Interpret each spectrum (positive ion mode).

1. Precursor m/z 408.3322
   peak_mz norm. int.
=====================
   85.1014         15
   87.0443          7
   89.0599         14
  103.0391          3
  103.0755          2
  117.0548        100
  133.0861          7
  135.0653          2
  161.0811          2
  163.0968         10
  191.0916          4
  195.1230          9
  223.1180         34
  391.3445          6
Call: [M+NH4]+ of C21H42O6; probably methyl 2-[2-[2-(2-dodecoxyethoxy)ethoxy]ethoxy]acetate, CCCCCCCCCCCCOCCOCCOCCOCC(=O)OC or a near isomer. Class: Carboxylic acids and derivatives. tR 660 s.
Structure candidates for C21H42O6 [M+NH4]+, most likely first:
- methyl 2-[2-[2-(2-dodecoxyethoxy)ethoxy]ethoxy]acetate, CCCCCCCCCCCCOCCOCCOCCOCC(=O)OC (72%)
- something else (28%)
Peaks:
- 223.1180 C9H19O6+
- 195.1230 C8H19O5+
- 163.0968 C7H15O4+
- 117.0548 C5H9O3+
- 87.0443 C4H7O2+
- 85.1014 C6H13+

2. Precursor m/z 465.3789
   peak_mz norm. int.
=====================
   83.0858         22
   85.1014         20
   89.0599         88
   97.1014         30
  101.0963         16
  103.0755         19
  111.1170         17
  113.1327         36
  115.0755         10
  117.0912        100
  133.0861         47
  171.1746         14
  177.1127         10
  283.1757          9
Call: Best ion formula, uncertain: C25H53O7+. tR 660 s.
Peaks:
- 283.1757 C12H27O7+
- 171.1746 C11H23O+
- 117.0912 C6H13O2+
- 115.0755 C6H11O2+
- 113.1327 C8H17+
- 111.1170 C8H15+
- 103.0755 C5H11O2+
- 101.0963 C6H13O+
- 97.1014 C7H13+
- 85.1014 C6H13+
- 83.0858 C6H11+

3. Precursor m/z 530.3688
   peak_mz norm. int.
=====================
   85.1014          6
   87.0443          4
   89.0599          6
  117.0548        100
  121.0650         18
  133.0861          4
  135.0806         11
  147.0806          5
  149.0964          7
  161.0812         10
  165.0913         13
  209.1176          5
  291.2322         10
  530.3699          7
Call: [M+NH4]+ of C28H48O8; a weak lead is CCCCCCCCCc1ccc(OCCOCCOCCOCCOCCOCC(=O)OC)cc1 or something close to it. tR 661 s.
Structure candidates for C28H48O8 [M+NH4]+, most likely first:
- CCCCCCCCCc1ccc(OCCOCCOCCOCCOCCOCC(=O)OC)cc1 (27%)
- CCCCCCC(C)(C)c1ccc(OCCOCCOCCOCCOCCOCC(=O)OC)cc1 (in silico) (9%)
- something else (64%)
Peaks:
- 530.3699 precursor
- 291.2322 C19H31O2+
- 209.1176 C12H17O3+
- 165.0913 C10H13O2+
- 161.0812 C7H13O4+
- 149.0964 C10H13O+
- 147.0806 C10H11O+
- 135.0806 C9H11O+
- 121.0650 C8H9O+
- 117.0548 C5H9O3+
- 85.1014 C6H13+

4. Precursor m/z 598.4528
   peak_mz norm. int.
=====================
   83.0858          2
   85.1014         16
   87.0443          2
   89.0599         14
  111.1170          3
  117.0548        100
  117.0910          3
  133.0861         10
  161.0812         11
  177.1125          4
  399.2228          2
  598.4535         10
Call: [M+NH4]+ of C30H60O10; a weak lead is CCCCCCCCCCCCCOCCOCCOCCOCCOCCOCCOCCOCC(=O)OC or something close to it. Class: Carboxylic acids and derivatives. tR 663 s.
Structure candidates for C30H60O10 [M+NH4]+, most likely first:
- CCCCCCCCCCCCCOCCOCCOCCOCCOCCOCCOCCOCC(=O)OC (62%)
- something else (38%)
Peaks:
- 598.4535 precursor
- 161.0812 C7H13O4+
- 117.0548 C5H9O3+
- 89.0599 C4H9O2+
- 85.1014 C6H13+

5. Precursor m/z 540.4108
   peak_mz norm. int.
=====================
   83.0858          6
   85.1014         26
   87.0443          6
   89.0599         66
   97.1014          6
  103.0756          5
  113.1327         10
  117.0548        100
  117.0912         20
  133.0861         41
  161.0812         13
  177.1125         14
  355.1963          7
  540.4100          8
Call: [M+NH4]+ of C27H54O9; a weak lead is CCCCCCCCCCCCOCCOCCOCCOCCOCCOCCOCC(=O)OC or something close to it. tR 664 s.
Structure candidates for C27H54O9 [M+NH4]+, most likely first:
- CCCCCCCCCCCCOCCOCCOCCOCCOCCOCCOCC(=O)OC (41%)
- CCCCCCCCCCOCCOCCOCCOCCOCCOCCOCCC(=O)OCC (4%)
- something else (55%)
Peaks:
- 540.4100 precursor
- 355.1963 C15H31O9+
- 177.1125 C8H17O4+
- 161.0812 C7H13O4+
- 117.0912 C6H13O2+
- 117.0548 C5H9O3+
- 113.1327 C8H17+
- 103.0756 C5H11O2+
- 97.1014 C7H13+
- 89.0599 C4H9O2+
- 87.0443 C4H7O2+
- 85.1014 C6H13+
- 83.0858 C6H11+

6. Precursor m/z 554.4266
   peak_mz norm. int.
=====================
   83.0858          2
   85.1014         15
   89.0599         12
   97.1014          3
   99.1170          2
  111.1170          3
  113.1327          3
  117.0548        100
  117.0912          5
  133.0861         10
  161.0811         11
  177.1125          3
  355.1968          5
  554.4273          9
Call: [M+NH4]+ of C28H56O9; a weak lead is CCCCCCCCCCCCCOCCOCCOCCOCCOCCOCCOCC(=O)OC or something close to it. Class: Carboxylic acids and derivatives. tR 664 s.
Structure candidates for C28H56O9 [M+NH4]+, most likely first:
- CCCCCCCCCCCCCOCCOCCOCCOCCOCCOCCOCC(=O)OC (65%)
- something else (35%)
Peaks:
- 554.4273 precursor
- 355.1968 C15H31O9+
- 161.0811 C7H13O4+
- 117.0912 C6H13O2+
- 117.0548 C5H9O3+
- 89.0599 C4H9O2+
- 85.1014 C6H13+

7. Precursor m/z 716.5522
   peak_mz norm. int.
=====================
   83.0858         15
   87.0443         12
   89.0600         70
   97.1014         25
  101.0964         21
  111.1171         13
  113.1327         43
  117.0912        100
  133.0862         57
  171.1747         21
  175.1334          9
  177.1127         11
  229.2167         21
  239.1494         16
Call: Ion C36H78NO12+, likely [M+NH4]+ of C36H74O12; structure open. Class: Organooxygen compounds. tR 665 s.
Structure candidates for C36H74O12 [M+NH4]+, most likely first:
- CCCCCCCCOCC(C)OCC(C)OCC(C)OCC(C)OCC(C)OCC(C)OCCOCCOCCOCCOCCO (in silico) (19%)
- something else (81%)
Peaks:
- 239.1494 C10H23O6+
- 229.2167 C14H29O2+
- 177.1127 C8H17O4+
- 175.1334 C9H19O3+
- 171.1747 C11H23O+
- 117.0912 C6H13O2+
- 113.1327 C8H17+
- 111.1171 C8H15+
- 101.0964 C6H13O+
- 97.1014 C7H13+
- 89.0600 C4H9O2+
- 87.0443 C4H7O2+
- 83.0858 C6H11+

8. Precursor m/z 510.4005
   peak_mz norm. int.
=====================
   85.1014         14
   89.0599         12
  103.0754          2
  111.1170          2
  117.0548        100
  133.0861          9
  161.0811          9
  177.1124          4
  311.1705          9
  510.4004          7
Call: [M+NH4]+ of C26H52O8; a weak lead is CCCCCCCCCCCCCOCCOCCOCCOCCOCCOCC(=O)OC or something close to it. Class: Carboxylic acids and derivatives. tR 665 s.
Structure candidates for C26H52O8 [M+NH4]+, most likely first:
- CCCCCCCCCCCCCOCCOCCOCCOCCOCCOCC(=O)OC (52%)
- something else (48%)
Peaks:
- 510.4004 precursor
- 311.1705 C13H27O8+
- 161.0811 C7H13O4+
- 117.0548 C5H9O3+
- 89.0599 C4H9O2+
- 85.1014 C6H13+

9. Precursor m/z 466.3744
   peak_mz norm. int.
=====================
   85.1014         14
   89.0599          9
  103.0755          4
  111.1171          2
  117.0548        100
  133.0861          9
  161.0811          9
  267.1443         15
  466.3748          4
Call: [M+NH4]+ of C24H48O7; a weak lead is CCCCCCCCCCCCCOCCOCCOCCOCCOCC(=O)OC or something close to it. Class: Carboxylic acids and derivatives. tR 667 s.
Structure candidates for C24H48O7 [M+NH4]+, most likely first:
- CCCCCCCCCCCCCOCCOCCOCCOCCOCC(=O)OC (62%)
- something else (38%)
Peaks:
- 466.3748 precursor
- 267.1443 C11H23O7+
- 161.0811 C7H13O4+
- 117.0548 C5H9O3+
- 103.0755 C5H11O2+
- 85.1014 C6H13+

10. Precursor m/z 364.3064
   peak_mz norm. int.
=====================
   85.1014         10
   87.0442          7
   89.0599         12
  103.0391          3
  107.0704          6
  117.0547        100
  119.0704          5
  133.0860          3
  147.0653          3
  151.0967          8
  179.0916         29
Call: [M+NH4]+ of C19H38O5; a weak lead is methyl 2-[2-(2-dodecoxyethoxy)ethoxy]acetate, CCCCCCCCCCCCOCCOCCOCC(=O)OC or something close to it. tR 669 s.
Structure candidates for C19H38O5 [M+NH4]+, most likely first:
- methyl 2-[2-(2-dodecoxyethoxy)ethoxy]acetate, CCCCCCCCCCCCOCCOCCOCC(=O)OC (55%)
- something else (45%)
Peaks:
- 179.0916 C7H15O5+
- 151.0967 C6H15O4+
- 119.0704 C5H11O3+
- 117.0547 C5H9O3+
- 107.0704 C4H11O3+
- 87.0442 C4H7O2+
- 85.1014 C6H13+

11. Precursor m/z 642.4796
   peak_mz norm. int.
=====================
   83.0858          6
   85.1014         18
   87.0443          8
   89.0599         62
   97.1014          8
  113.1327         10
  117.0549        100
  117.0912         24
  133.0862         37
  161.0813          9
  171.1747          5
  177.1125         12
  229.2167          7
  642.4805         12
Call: [M+NH4]+ of C32H64O11; a weak lead is CCCCCCCCCCCCCOCCOCCOCCOCCOCCOCCOCCOCCOCC(=O)OC or something close to it. Class: Carboxylic acids and derivatives. tR 670 s.
Structure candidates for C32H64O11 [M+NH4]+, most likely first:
- CCCCCCCCCCCCCOCCOCCOCCOCCOCCOCCOCCOCCOCC(=O)OC (54%)
- something else (46%)
Peaks:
- 642.4805 precursor
- 229.2167 C14H29O2+
- 177.1125 C8H17O4+
- 171.1747 C11H23O+
- 161.0813 C7H13O4+
- 117.0912 C6H13O2+
- 117.0549 C5H9O3+
- 113.1327 C8H17+
- 97.1014 C7H13+
- 89.0599 C4H9O2+
- 87.0443 C4H7O2+
- 85.1014 C6H13+
- 83.0858 C6H11+

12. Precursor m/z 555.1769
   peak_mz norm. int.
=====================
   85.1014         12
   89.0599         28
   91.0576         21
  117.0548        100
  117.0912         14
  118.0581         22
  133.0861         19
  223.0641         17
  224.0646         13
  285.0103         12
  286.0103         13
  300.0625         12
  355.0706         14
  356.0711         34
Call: Fragments with one fitting formula: 117.0912 C6H13O2+, 117.0548 C5H9O3+, 89.0599 C4H9O2+, 85.1014 C6H13+. Commonly read as 89.0599 (polyethylene glycol unit), though other structures fit. Formula: undetermined. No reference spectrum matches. tR 673 s.

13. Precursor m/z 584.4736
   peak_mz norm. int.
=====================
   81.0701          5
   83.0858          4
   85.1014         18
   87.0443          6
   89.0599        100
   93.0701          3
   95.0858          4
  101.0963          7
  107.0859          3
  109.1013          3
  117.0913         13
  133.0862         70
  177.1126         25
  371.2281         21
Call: [M+NH4]+ of C30H62O9; a weak lead is CCCCCCCCCCCCCCOCCOCCOCCOCCOCCOCCOCCOCCO or something close to it. Class: Organooxygen compounds. tR 674 s.
Structure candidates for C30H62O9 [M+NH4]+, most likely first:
- CCCCCCCCCCCCCCOCCOCCOCCOCCOCCOCCOCCOCCO (34%)
- something else (66%)
Peaks:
- 371.2281 C16H35O9+
- 177.1126 C8H17O4+
- 117.0913 C6H13O2+
- 101.0963 C6H13O+
- 89.0599 C4H9O2+
- 87.0443 C4H7O2+
- 85.1014 C6H13+
- 83.0858 C6H11+
- 81.0701 C6H9+

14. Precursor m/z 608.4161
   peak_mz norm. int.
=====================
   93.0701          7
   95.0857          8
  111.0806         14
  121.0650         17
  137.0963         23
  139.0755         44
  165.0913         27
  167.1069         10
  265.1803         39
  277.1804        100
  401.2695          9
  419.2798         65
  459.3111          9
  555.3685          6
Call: Ion C34H58NO8+, likely [M+NH4]+ of C34H54O8; structure open. tR 674 s.
Peaks:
- 555.3685 C34H51O6+ (2 H2O + NH3 lost)
- 459.3111 C28H43O5+
- 419.2798 C25H39O5+
- 401.2695 C25H37O4+
- 277.1804 C17H25O3+
- 265.1803 C16H25O3+
- 167.1069 C10H15O2+
- 165.0913 C10H13O2+
- 139.0755 C8H11O2+
- 137.0963 C9H13O+
- 121.0650 C8H9O+
- 111.0806 C7H11O+
- 95.0857 C7H11+
- 93.0701 C7H9+

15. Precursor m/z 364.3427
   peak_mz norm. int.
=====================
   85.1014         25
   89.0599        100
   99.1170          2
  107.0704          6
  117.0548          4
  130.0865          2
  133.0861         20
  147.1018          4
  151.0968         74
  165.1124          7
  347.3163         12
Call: [M+NH4]+ of C20H42O4; a weak lead is 2-[2-(2-tetradecoxyethoxy)ethoxy]ethanol, CCCCCCCCCCCCCCOCCOCCOCCO or something close to it. Class: Organooxygen compounds. tR 675 s.
Structure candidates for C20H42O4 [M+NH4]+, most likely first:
- 2-[2-(2-tetradecoxyethoxy)ethoxy]ethanol, CCCCCCCCCCCCCCOCCOCCOCCO (45%)
- something else (55%)
Peaks:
- 347.3163 C20H43O4+ (NH3 lost)
- 165.1124 C7H17O4+
- 151.0968 C6H15O4+
- 117.0548 C5H9O3+
- 107.0704 C4H11O3+
- 85.1014 C6H13+

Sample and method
Source given for the study: environmental samples
Mass spectrometer: Q Exactive
Sample: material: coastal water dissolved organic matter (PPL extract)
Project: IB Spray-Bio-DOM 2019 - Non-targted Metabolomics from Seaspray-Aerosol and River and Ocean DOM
